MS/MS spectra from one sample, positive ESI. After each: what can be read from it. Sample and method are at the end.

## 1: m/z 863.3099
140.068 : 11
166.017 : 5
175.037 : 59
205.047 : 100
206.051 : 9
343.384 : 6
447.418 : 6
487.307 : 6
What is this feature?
Best ion formula, uncertain: C43H52NaO17+. Eluted at 4.2 min.
Structure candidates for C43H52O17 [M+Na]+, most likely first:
- COc1cc(C(O)C(CO)Oc2c(OC)cc(C(O)C(CO)Oc3c(OC)cc(C4OCC5C(c6cc(OC)c(O)c(OC)c6)OCC45)cc3OC)cc2OC)ccc1O (30%)
- 5'-Methoxyhedyotisol A, COc1cc(C(O)C(CO)Oc2c(OC)cc(C3OCC4C(c5cc(OC)c(OC(CO)C(O)c6cc(OC)c(O)c(OC)c6)c(OC)c5)OCC34)cc2OC)ccc1O (23%)
- COc1ccc(C(O)C(CO)Oc2c(OC)cc(C3OCC4C(c5cc(OC)c(OC(CO)C(O)c6cc(OC)c(O)c(OC)c6)c(OC)c5)OCC34)cc2OC)cc1O (4%)
- something else (43%)
Fragment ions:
- 487.307: C29H43O6+
- 205.047: C9H10NaO4+
- 175.037: C8H8NaO3+

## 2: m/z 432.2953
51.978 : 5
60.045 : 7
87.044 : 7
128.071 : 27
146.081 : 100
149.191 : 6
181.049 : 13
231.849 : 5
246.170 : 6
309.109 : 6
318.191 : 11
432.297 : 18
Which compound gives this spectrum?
Tentative formulas, best first: C22H42NO7+ 0.62. If C22H42NO7+: main product ions: 246.170 C12H24NO4+, 181.049 C9H9O4+, 146.081 C6H12NO3+, 128.071 C6H10NO2+, 87.044 C4H7O2+, 60.045 C2H6NO+. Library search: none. Eluted at 4.0 min.

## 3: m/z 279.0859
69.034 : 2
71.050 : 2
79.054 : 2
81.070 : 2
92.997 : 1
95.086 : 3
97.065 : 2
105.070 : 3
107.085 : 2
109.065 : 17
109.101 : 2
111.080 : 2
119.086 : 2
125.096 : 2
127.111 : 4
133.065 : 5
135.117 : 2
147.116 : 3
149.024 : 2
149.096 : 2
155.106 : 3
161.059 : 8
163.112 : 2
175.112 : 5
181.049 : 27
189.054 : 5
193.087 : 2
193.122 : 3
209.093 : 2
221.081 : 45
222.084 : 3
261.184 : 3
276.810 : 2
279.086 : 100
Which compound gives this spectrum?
Tentative formulas, best first: C14H15O6+ 0.78. If right, neutral C14H14O6, [M+H]+. If C14H15O6+: main product ions: 221.081 C12H13O4+, 193.087 C11H13O3+, 181.049 C9H9O4+, 163.112 C11H15O+, 161.059 C10H9O2+, 149.024 C8H5O3+, 147.116 C11H15+, 133.065 C9H9O+, 119.086 C9H11+, 111.080 C7H11O+, 109.065 C7H9O+, 107.085 C8H11+, 105.070 C8H9+, 97.065 C6H9O+, 95.086 C7H11+, 81.070 C6H9+. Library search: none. Eluted at 3.9 min.

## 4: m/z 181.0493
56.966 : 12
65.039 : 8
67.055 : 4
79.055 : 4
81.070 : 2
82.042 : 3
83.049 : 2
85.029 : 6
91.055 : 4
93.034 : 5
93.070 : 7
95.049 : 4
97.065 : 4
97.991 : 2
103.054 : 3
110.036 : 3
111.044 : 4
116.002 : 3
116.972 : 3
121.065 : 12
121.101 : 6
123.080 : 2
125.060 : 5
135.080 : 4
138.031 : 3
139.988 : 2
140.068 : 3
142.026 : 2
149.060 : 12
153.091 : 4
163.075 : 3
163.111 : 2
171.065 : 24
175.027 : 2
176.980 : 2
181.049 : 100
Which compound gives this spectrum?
Ion formula C9H9O4+; adduct and structure open. Eluted at 4.0 min.
Fragment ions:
- 181.049: precursor
- 138.031: C7H6O3+•
- 125.060: C7H9O2+ (loss of C2O2)
- 111.044: C6H7O2+ (loss of C3H2O2)
- 110.036: C6H6O2+•
- 103.054: C8H7+ (loss of CH2O4)
- 97.065: C6H9O+ (loss of C3O3)
- 95.049: C6H7O+ (loss of C3H2O3)
- 93.070: C7H9+ (loss of C2O4)
- 93.034: C6H5O+ (loss of C3H4O3)
- 91.055: C7H7+ (loss of C2H2O4)
- 85.029: C4H5O2+ (loss of C5H4O2)
- 83.049: C5H7O+ (loss of C4H2O3)
- 81.070: C6H9+ (loss of C3O4)
- 79.055: C6H7+ (loss of C3H2O4)
- 67.055: C5H7+ (loss of C4H2O4)
- 65.039: C5H5+ (loss of C4H4O4)

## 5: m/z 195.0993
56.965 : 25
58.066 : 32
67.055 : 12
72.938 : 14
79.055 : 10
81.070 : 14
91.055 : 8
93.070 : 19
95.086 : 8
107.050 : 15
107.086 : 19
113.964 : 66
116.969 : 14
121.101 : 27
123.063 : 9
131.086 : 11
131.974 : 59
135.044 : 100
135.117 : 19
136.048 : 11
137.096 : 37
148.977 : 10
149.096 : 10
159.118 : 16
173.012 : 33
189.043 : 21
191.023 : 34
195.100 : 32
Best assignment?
Small ions: 95.086 C7H11+, 81.070 C6H9+. No formula scored well. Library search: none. Eluted at 3.9 min.

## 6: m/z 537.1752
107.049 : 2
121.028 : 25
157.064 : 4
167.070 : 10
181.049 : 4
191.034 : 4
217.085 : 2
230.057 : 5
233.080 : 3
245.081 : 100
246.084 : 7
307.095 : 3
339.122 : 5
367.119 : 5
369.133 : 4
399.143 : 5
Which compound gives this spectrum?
Likely formula C29H28O10 ([M+H]+, ion C29H29O10+). Eluted at 4.3 min.
Fragment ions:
- 399.143: C22H23O7+ (loss of C7H6O3)
- 369.133: C21H21O6+ (loss of C8H8O4)
- 367.119: C21H19O6+ (loss of C8H10O4)
- 339.122: C20H19O5+ (loss of C9H10O5)
- 245.081: C14H13O4+
- 167.070: C9H11O3+
- 121.028: C7H5O2+

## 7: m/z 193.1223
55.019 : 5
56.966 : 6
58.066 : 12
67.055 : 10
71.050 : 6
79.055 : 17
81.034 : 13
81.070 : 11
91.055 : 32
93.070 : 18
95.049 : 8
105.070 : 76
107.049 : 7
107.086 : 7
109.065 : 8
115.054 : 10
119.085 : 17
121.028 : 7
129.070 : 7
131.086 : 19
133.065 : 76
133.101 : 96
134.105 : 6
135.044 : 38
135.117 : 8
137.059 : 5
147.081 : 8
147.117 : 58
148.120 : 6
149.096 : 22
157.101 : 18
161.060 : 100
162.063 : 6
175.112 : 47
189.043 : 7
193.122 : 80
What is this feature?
Ion formula C12H17O2+; adduct and structure open. Eluted at 4.4 min.
Fragment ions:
- 193.122: precursor
- 175.112: C12H15O+ (loss of H2O)
- 157.101: C12H13+ (loss of 2 H2O)
- 149.096: C10H13O+ (loss of C2H4O)
- 147.117: C11H15+ (loss of CH2O2)
- 147.081: C10H11O+ (loss of C2H6O)
- 137.059: C8H9O2+ (loss of C4H8)
- 135.117: C10H15+ (loss of C2H2O2)
- 135.044: C8H7O2+ (loss of C4H10)
- 133.101: C10H13+ (loss of C2H4O2)
- 133.065: C9H9O+ (loss of C3H8O)
- 131.086: C10H11+ (loss of C2H6O2)
- 129.070: C10H9+ (loss of C2H8O2)
- 121.028: C7H5O2+ (loss of C5H12)
- 119.085: C9H11+ (loss of C3H6O2)
- 115.054: C9H7+ (loss of C3H10O2)
- 109.065: C7H9O+ (loss of C5H8O)
- 107.086: C8H11+ (loss of C4H6O2)
- 107.049: C7H7O+ (loss of C5H10O)
- 105.070: C8H9+ (loss of C4H8O2)
- 95.049: C6H7O+ (loss of C6H10O)
- 93.070: C7H9+ (loss of C5H8O2)
- 91.055: C7H7+ (loss of C5H10O2)
- 81.070: C6H9+ (loss of C6H8O2)
- 81.034: C5H5O+ (loss of C7H12O)
- 79.055: C6H7+ (loss of C6H10O2)
- 71.050: C4H7O+ (loss of C8H10O)
- 67.055: C5H7+ (loss of C7H10O2)
- 55.019: C3H3O+ (loss of C9H14O)

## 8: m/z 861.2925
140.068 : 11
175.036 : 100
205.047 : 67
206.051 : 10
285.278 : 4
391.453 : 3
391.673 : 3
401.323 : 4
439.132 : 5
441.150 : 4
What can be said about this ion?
Best ion formula, uncertain: C43H50NaO17+. Eluted at 4.4 min.
Fragment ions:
- 205.047: C9H10NaO4+
- 175.036: C8H8NaO3+

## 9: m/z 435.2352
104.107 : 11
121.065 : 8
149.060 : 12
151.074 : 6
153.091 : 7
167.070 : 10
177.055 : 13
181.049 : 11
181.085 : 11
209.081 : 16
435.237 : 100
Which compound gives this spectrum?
Best ion formula, uncertain: C22H36NaO7+. This ion alone may not settle the call. Eluted at 4.0 min.
Fragment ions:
- 435.237: precursor
- 209.081: C11H13O4+
- 181.049: C9H9O4+
- 177.055: C10H9O3+
- 167.070: C9H11O3+
- 153.091: C9H13O2+
- 149.060: C9H9O2+
- 121.065: C8H9O+

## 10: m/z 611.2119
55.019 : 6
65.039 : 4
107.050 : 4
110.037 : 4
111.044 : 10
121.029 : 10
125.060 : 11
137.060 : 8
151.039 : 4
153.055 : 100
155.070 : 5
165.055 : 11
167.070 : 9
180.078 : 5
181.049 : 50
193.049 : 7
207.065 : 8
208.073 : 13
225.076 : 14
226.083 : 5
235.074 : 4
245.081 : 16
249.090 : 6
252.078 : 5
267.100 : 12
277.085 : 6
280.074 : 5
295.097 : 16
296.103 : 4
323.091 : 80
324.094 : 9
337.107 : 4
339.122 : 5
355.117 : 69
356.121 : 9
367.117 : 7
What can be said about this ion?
Likely formula C32H34O12 ([M+H]+, ion C32H35O12+). Eluted at 4.3 min.
Structure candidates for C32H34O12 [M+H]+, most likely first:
- COc1cc(C(=O)C(CO)Oc2c(OC)cc(C3Oc4c(OC)cc(C=CC=O)cc4C3CO)cc2OC)cc(OC)c1O (in silico) (12%)
- something else (88%)
Fragment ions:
- 367.117: C21H19O6+
- 337.107: C20H17O5+
- 323.091: C19H15O5+
- 295.097: C18H15O4+
- 245.081: C14H13O4+
- 225.076: C11H13O5+
- 208.073: C11H12O4+•
- 207.065: C11H11O4+
- 193.049: C10H9O4+
- 181.049: C9H9O4+
- 167.070: C9H11O3+
- 165.055: C9H9O3+
- 155.070: C8H11O3+
- 153.055: C8H9O3+
- 151.039: C8H7O3+
- 137.060: C8H9O2+
- 125.060: C7H9O2+
- 121.029: C7H5O2+
- 111.044: C6H7O2+
- 107.050: C7H7O+
- 65.039: C5H5+
- 55.019: C3H3O+

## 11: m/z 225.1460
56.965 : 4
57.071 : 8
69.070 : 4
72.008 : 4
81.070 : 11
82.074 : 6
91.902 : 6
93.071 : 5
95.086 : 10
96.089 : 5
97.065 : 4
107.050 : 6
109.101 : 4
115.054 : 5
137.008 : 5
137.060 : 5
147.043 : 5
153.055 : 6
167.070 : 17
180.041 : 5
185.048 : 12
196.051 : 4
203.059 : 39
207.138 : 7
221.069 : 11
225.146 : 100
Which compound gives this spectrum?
Small ions: 69.070 C5H9+. No formula scored well. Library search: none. Eluted at 4.1 min.

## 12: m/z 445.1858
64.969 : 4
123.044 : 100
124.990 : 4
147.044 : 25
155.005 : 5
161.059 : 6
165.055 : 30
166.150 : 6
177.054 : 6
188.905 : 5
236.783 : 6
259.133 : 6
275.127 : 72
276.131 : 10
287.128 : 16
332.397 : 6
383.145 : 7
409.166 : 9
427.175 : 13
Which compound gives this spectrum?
Likely formula C24H28O8 ([M+H]+, ion C24H29O8+). Eluted at 4.0 min.
Fragment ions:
- 427.175: C24H27O7+ (loss of H2O)
- 409.166: C24H25O6+ (loss of 2 H2O)
- 287.128: C17H19O4+ (loss of C7H10O4)
- 275.127: C16H19O4+ (loss of C8H10O4)
- 259.133: C16H19O3+ (loss of C8H10O5)
- 165.055: C9H9O3+
- 161.059: C10H9O2+
- 147.044: C9H7O2+
- 123.044: C7H7O2+

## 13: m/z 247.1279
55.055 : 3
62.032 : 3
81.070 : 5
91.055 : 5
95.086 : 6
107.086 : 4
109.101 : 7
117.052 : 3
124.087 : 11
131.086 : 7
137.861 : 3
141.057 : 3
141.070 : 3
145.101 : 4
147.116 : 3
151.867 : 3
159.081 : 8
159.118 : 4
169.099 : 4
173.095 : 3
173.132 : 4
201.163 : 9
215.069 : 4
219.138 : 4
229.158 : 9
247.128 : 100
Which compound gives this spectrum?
Small ions: 159.118 C12H15+, 145.101 C11H13+, 131.086 C10H11+, 124.087 C6H10N3+, 109.101 C8H13+, 95.086 C7H11+, 91.055 C7H7+, 81.070 C6H9+. No formula scored well. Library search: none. Eluted at 4.1 min.

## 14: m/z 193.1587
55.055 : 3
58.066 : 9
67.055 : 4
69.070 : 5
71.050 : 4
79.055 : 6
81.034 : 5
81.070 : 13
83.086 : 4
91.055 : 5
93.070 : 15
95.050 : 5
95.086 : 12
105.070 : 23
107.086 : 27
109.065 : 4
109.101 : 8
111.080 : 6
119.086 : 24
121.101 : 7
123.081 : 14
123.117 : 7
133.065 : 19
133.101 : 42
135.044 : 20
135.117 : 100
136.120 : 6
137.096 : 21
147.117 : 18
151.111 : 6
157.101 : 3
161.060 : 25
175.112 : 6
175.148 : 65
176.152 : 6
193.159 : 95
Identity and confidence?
Likely formula C13H20O ([M+H]+, ion C13H21O+). Eluted at 4.1 min.
Structure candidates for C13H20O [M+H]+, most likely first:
- Ionone, CC(=O)C=CC1C(C)=CCCC1(C)C (10%)
- 1-(3-methyl-6-prop-1-en-2-ylcyclohex-2-en-1-yl)propan-2-one, C=C(C)C1CCC(C)=CC1CC(C)=O (5%)
- pseudoionone, CC(=O)C=CC=C(C)CCC=C(C)C (4%)
- something else (81%)
Fragment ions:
- 193.159: precursor
- 175.148: C13H19+ (loss of H2O)
- 151.111: C10H15O+ (loss of C3H6)
- 147.117: C11H15+ (loss of C2H6O)
- 137.096: C9H13O+ (loss of C4H8)
- 135.117: C10H15+ (loss of C3H6O)
- 133.101: C10H13+ (loss of C3H8O)
- 123.117: C9H15+ (loss of C4H6O)
- 123.081: C8H11O+ (loss of C5H10)
- 121.101: C9H13+ (loss of C4H8O)
- 119.086: C9H11+ (loss of C4H10O)
- 111.080: C7H11O+ (loss of C6H10)
- 109.101: C8H13+ (loss of C5H8O)
- 107.086: C8H11+ (loss of C5H10O)
- 105.070: C8H9+ (loss of C5H12O)
- 95.086: C7H11+ (loss of C6H10O)
- 95.050: C6H7O+ (loss of C7H14)
- 93.070: C7H9+ (loss of C6H12O)
- 91.055: C7H7+ (loss of C6H14O)
- 83.086: C6H11+ (loss of C7H10O)
- 81.070: C6H9+ (loss of C7H12O)
- 81.034: C5H5O+ (loss of C8H16)
- 79.055: C6H7+ (loss of C7H14O)
- 71.050: C4H7O+ (loss of C9H14)
- 69.070: C5H9+ (loss of C8H12O)

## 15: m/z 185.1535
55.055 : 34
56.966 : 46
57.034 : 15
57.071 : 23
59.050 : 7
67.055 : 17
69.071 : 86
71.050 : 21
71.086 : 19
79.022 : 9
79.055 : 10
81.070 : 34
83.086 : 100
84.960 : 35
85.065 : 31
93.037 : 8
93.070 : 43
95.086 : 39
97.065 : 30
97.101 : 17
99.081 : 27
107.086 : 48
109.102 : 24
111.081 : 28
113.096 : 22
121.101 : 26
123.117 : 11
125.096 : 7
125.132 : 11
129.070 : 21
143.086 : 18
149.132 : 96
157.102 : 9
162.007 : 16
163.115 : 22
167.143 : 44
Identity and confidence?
Likely delta-Undecalactone, CCCCCCC1CCCC(=O)O1 or a close isomer (C11H20O2, [M+H]+). Eluted at 4.1 min.
Structure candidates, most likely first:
- delta-Undecalactone, CCCCCCC1CCCC(=O)O1 as [M+H]+ (31%)
- 11-hydroxyundecanoic acid, O=C(O)CCCCCCCCCCO as [M+H-H2O]+ (6%)
- CCCCCCC1(C)CCC(=O)O1 as [M+H]+ (4%)
- something else (59%)
Fragment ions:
- 167.143: C11H19O+ (loss of H2O)
- 149.132: C11H17+ (loss of 2 H2O)
- 125.132: C9H17+ (loss of C2H4O2)
- 125.096: C8H13O+ (loss of C3H8O)
- 123.117: C9H15+ (loss of C2H6O2)
- 121.101: C9H13+ (loss of C2H8O2)
- 113.096: C7H13O+ (loss of C4H8O)
- 111.081: C7H11O+ (loss of C4H10O)
- 109.102: C8H13+ (loss of C3H8O2)
- 107.086: C8H11+ (loss of C3H10O2)
- 99.081: C6H11O+ (loss of C5H10O)
- 97.101: C7H13+ (loss of C4H8O2)
- 97.065: C6H9O+ (loss of C5H12O)
- 95.086: C7H11+ (loss of C4H10O2)
- 93.070: C7H9+ (loss of C4H12O2)
- 85.065: C5H9O+ (loss of C6H12O)
- 83.086: C6H11+ (loss of C5H10O2)
- 81.070: C6H9+ (loss of C5H12O2)
- 79.055: C6H7+ (loss of C5H14O2)
- 71.086: C5H11+ (loss of C6H10O2)
- 71.050: C4H7O+ (loss of C7H14O)
- 69.071: C5H9+ (loss of C6H12O2)
- 67.055: C5H7+ (loss of C6H14O2)
- 59.050: C3H7O+ (loss of C8H14O)
- 57.071: C4H9+ (loss of C7H12O2)
- 57.034: C3H5O+ (loss of C8H16O)
- 55.055: C4H7+ (loss of C7H14O2)

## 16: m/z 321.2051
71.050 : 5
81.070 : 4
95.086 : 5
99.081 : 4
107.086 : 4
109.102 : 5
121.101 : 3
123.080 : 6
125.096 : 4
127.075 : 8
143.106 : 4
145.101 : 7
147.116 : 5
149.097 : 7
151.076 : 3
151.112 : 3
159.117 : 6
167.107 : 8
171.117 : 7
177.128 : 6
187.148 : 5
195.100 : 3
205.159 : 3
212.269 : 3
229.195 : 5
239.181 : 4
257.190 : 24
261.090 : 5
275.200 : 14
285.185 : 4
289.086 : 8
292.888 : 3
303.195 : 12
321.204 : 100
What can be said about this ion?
Neutral losses: H2O to 303.195, 2 H2O to 285.185, CH2O2 to 275.200, CH2O2 + H2O to 257.190. Small ions: 159.117 C12H15+, 151.112 C10H15O+, 149.097 C10H13O+, 127.075 C7H11O2+, 125.096 C8H13O+, 123.080 C8H11O+, 121.101 C9H13+, 107.086 C8H11+, 99.081 C6H11O+, 95.086 C7H11+, 81.070 C6H9+, 71.050 C4H7O+. No formula scored well. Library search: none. Eluted at 4.3 min.

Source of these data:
Mass spectrometer: Q Exactive
Method: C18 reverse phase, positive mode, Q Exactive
Run type: blank
Project: ONR Primary - Stool and Plasma
